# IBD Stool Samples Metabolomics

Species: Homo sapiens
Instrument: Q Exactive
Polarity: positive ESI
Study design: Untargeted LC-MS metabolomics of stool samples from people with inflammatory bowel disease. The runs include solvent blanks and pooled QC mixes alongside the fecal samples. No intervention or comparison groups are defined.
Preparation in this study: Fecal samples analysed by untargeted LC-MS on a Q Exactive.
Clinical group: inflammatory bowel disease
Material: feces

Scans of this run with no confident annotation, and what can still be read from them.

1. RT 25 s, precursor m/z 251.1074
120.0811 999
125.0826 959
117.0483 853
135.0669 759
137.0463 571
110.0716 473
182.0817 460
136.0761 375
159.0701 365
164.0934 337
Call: Best ion formula, uncertain: C10H15N6S+.
Fragment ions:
- 110.0716: C5H8N3+
- 117.0483: C4H9N2S+
- 125.0826: C5H9N4+
- 135.0669: C6H7N4+
- 159.0701: C5H11N4S+ loss of C5H4N2
- 164.0934: C7H10N5+ loss of C3H5NS

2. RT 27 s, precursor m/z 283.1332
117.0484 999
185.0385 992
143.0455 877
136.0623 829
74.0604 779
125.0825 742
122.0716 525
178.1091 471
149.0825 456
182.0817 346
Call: Small ions: 149.0825 C7H9N4+, 136.0623 C5H6N5+, 125.0825 C5H9N4+, 122.0716 C6H8N3+, 74.0604 C3H8NO+.

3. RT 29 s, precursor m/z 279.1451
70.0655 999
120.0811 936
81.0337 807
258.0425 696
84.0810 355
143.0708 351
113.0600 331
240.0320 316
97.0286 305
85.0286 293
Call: Small ions: 143.0708 C7H11O3+, 120.0811 C8H10N+, 113.0600 C6H9O2+, 85.0286 C4H5O2+, 84.0810 C5H10N+, 81.0337 C5H5O+, 70.0655 C4H8N+. Tentative formulas, best first: C13H19N4O3+ 0.22.

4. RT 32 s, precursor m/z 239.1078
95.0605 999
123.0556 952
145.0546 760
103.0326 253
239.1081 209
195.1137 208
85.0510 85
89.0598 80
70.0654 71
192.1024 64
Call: Likely Cc1[nH]cnc1CSCCN=C(N)NC#N (C9H14N6S, [M+H]+). Class: Azoles.
Fragment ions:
- 70.0654: C4H8N+
- 95.0605: C5H7N2+ (*Cc1nc[nH]c1C)
- 103.0326: C3H7N2S+
- 145.0546: C4H9N4S+ (*SCCN=C(N)NC#N)
- 239.1081: C9H15N6S+ precursor
Structure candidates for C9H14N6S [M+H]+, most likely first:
- Cc1[nH]cnc1CSCCN=C(N)NC#N, p=0.70
- something else, p=0.30

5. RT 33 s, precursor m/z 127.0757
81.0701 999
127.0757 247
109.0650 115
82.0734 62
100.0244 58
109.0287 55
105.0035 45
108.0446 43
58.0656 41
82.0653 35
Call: C7H11O2+; most likely C7H10O2 as [M+H]+. No structure assigned.
Fragment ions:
- 81.0701: C6H9+ loss of CH2O2
- 109.0650: C7H9O+ loss of H2O
- 127.0757: C7H11O2+ precursor

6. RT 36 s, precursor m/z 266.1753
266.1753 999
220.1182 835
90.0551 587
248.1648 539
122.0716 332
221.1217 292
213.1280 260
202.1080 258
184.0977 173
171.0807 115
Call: C15H24NO3+; most likely C15H23NO3 as [M+H]+. No structure assigned.

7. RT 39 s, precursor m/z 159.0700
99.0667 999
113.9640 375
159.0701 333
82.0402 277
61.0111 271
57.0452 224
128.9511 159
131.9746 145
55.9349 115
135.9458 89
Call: C5H11N4S+; most likely C5H10N4S as [M+H]+. No structure assigned.
Fragment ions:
- 57.0452: C2H5N2+
- 61.0111: C2H5S+ loss of C3H6N4
- 82.0402: C3H4N3+ loss of C2H7NS
- 159.0701: C5H11N4S+ precursor
Structure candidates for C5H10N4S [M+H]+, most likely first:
- 1-cyano-2-methyl-3-(2-sulfanylethyl)guanidine, CN=C(NC#N)NCCS, p=0.32
- 1-cyano-2-methyl-3-(1-sulfanylethyl)guanidine, CN=C(NC#N)NC(C)S, p=0.04
- something else, p=0.64

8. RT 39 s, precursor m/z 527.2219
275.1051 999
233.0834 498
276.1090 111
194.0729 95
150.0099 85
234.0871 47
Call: [2M+Na]+ of C10H16N6S; best candidate, uncertain: CN=C(NC#N)NCCSCC1N=CN=C1C. Another ion of the same compound would help confirm this.
Fragment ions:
- 150.0099: C4H5N3NaS+
- 194.0729: C7H13N3NaS+
